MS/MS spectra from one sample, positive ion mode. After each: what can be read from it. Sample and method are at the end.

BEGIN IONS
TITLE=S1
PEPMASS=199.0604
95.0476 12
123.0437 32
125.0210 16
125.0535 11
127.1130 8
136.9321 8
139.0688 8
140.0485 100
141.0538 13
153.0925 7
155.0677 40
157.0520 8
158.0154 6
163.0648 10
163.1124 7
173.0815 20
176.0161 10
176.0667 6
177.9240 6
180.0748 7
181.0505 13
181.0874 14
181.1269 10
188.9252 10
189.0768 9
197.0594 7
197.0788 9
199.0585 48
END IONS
[M+H]+ of C9H10O5; best candidate, uncertain: Syringic acid, COc1cc(C(=O)O)cc(OC)c1O. It comes off at 2.1 min.

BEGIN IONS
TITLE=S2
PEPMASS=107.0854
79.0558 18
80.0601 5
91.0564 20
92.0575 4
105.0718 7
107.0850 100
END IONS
Composition C8H11+; not identified further. This scan alone may not settle the call. It comes off at 2.4 min.

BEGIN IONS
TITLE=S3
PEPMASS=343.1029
105.0343 40 C7H5O+
163.0755 100 C10H11O2+
164.0791 10
181.0493 14 C9H9O4+
194.9760 4
END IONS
Tentative composition C15H19O9+. This ion alone may not settle the call. It comes off at 1.7 min.

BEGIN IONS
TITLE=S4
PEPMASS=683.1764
124.9899 6
181.0457 6
215.0208 6
230.9971 6 C4H7O11+
234.9074 6
239.0321 7 C12H8NaO4+
291.0266 9 C15H8NaO5+
308.0585 7
316.1513 6
337.1030 40 C18H18NaO5+
338.1033 39
339.1775 8 C16H28NaO6+
365.1391 100 C22H21O5+
366.1415 89 C20H23NaO5+•
367.1400 22 C18H23O8+
367.2078 11
368.0016 6
368.1375 11
368.1720 6
378.1114 6
383.0839 8
482.0374 6
521.1123 8
641.8984 8
657.6473 7
672.7136 7
681.1922 6
683.1836 46 precursor
END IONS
Tentative composition C28H36NaO18+. This scan alone may not settle the call. It comes off at 2.4 min.

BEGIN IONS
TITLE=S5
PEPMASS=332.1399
89.0564 3
105.0334 16 C7H5O+
137.0576 5
148.0857 4 C8H10N3+
149.0085 3
149.0587 100 C9H9O2+
150.0630 15
151.0591 4
167.0673 9
188.0850 4
197.0099 4
207.1319 4
217.0686 4
248.0684 3
256.0894 6
284.9270 3
291.1107 3
END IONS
Tentative composition C17H19FN3O3+. This spectrum alone may not be enough to confirm it. It comes off at 1.8 min.

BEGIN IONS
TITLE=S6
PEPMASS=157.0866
78.9943 6
83.0609 9
83.0858 100 C6H11+
84.0878 5
87.0800 6 C5H11O+
90.9496 5
106.9917 7
111.0834 31
113.9647 10
129.0864 4
133.9800 12
139.0782 7
140.0785 13
142.9995 20
145.0637 8
146.0444 9
148.0490 7
157.0837 31
END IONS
Tentative composition C8H13O3+. It comes off at 2.5 min.

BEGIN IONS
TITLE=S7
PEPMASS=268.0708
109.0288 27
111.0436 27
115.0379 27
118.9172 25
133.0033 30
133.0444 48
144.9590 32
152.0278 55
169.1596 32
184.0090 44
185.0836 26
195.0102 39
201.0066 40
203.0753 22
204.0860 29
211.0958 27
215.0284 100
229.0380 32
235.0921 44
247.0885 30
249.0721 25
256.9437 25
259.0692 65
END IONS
Low-mass fragments fit 115.0379 C5H7O3+, 109.0288 C6H5O2+. It comes off at 2.1 min.

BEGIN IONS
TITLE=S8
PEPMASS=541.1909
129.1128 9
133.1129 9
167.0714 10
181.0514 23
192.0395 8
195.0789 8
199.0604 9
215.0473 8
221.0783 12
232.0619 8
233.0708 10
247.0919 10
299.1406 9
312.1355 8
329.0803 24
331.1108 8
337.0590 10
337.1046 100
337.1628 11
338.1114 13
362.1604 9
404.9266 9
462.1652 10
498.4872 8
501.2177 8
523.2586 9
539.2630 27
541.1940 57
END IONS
Mass differences fit C8H13NO5 to 338.1114. Low-mass fragments fit 129.1128 C5H13N4+. It comes off at 2.6 min.

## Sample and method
Source: Homo sapiens
Instrument: maXis
Preparation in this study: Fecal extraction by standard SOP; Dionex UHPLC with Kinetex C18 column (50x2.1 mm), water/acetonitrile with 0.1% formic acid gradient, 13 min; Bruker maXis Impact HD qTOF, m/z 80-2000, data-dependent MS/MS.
Material: feces
Title: Danone fermentation study
Tags: fecal, fermentation, fermented foods
